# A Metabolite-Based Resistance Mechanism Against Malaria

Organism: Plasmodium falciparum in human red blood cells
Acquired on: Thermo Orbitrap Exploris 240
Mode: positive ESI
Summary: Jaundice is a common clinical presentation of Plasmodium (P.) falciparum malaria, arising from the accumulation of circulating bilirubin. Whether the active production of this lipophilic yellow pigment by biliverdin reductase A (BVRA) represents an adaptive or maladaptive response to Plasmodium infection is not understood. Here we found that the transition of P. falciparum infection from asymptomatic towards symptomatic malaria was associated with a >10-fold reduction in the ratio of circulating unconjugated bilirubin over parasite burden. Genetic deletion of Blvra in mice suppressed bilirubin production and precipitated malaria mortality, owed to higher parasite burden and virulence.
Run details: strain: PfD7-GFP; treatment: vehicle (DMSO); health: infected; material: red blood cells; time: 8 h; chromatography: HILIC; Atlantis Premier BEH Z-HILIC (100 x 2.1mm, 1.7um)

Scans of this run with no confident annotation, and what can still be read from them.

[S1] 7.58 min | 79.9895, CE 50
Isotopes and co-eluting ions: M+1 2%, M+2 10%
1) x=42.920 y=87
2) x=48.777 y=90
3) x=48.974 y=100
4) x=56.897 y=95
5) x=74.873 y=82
Likely inorganic or metal-containing ion. Estimated probability 0.65.

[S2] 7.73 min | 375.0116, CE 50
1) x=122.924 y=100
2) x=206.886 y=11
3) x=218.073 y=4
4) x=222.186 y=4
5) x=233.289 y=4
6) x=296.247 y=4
Likely inorganic or metal-containing ion. Estimated probability 0.65. The spectrum may be mixed.

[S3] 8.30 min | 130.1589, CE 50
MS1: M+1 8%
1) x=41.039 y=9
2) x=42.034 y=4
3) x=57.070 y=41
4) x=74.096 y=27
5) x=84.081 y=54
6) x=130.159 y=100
The ion is C8H20N+. Likely class: Organonitrogen compounds. Estimated probability 1.00.
Assigned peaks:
  41.039 C3H5+
  57.070 C4H9+
  74.096 C4H12N+
  130.159 C8H20N+ (precursor)

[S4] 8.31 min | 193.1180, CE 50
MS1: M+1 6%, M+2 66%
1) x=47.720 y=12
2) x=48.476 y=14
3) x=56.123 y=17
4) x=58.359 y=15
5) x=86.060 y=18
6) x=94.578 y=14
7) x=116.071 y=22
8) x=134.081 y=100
The ion is C7H17N2O4+. Estimated probability 0.95.
Assigned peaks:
  86.060 C4H8NO+
  116.071 C5H10NO2+
  134.081 C5H12NO3+

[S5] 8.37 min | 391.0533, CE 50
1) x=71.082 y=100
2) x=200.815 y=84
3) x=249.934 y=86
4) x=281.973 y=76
Likely inorganic or metal-containing ion. Estimated probability 0.65.

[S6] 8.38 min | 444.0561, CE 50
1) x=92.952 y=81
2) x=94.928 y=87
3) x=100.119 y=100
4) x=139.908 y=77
Likely inorganic or metal-containing ion. Estimated probability 0.65.

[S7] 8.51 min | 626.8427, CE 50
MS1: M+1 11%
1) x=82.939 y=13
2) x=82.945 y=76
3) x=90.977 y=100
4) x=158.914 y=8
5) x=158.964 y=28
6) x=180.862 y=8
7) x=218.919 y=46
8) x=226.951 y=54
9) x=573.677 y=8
Likely inorganic or metal-containing ion. Estimated probability 0.80.

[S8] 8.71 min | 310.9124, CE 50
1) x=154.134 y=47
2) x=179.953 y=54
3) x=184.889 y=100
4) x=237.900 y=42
Likely inorganic or metal-containing ion. Estimated probability 0.65.

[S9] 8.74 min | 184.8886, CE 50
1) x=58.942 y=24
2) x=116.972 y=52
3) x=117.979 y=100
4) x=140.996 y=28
Likely inorganic or metal-containing ion. Estimated probability 0.65. The spectrum may be mixed.

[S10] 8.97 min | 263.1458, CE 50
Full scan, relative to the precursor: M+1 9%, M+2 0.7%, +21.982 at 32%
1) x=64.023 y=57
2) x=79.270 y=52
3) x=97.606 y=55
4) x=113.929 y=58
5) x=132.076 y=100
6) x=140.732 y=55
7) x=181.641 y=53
The ion is C8H19N6O4+. This ion alone may not settle the call. Some main peaks are unassigned, so the spectrum may be mixed.

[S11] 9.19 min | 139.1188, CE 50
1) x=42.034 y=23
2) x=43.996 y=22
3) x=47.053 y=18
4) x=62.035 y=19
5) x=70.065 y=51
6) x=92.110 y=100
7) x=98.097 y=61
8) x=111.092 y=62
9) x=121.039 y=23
Possibly a dimer of the ion at 70.065. The spectrum may be mixed.

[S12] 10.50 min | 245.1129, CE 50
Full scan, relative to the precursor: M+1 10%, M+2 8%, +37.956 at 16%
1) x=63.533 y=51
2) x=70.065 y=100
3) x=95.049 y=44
The ion is C10H17N2O5+. A better scan would help confirm this. Estimated probability 0.91.
Assigned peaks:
  70.065 C4H8N+
  95.049 C6H7O+
Possible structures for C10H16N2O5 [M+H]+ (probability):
  Prolylglutamic acid, O=C(O)CCC(NC(=O)C1CCCN1)C(=O)O: 0.30
  other: 0.70

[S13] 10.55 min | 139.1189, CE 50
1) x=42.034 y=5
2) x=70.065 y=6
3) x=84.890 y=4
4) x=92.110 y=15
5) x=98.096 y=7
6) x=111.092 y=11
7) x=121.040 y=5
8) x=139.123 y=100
Unknown. The spectrum may be mixed.

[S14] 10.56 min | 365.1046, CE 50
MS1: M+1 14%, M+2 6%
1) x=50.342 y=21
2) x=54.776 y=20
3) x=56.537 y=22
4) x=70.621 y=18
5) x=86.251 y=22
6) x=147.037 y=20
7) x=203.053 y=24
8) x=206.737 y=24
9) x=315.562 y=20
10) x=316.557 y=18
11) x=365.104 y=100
The ion is C12H22NaO11+. A better scan would help confirm this. Some main peaks are unassigned, so the spectrum may be mixed.

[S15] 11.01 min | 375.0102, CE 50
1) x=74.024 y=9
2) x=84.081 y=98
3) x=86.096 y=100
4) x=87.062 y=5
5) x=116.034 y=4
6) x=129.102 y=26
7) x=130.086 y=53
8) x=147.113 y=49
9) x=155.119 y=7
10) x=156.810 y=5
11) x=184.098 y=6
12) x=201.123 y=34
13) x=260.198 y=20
Fragments with one fitting formula: 147.113 C6H15N2O2+, 130.086 C6H12NO2+, 129.102 C6H13N2O+, 86.096 C5H12N+, 84.081 C5H10N+, 74.024 C2H4NO2+. Commonly read as 86.096 (leucine or isoleucine immonium), 84.081 (lysine or pipecolate immonium), though other structures fit. The spectrum may be mixed.
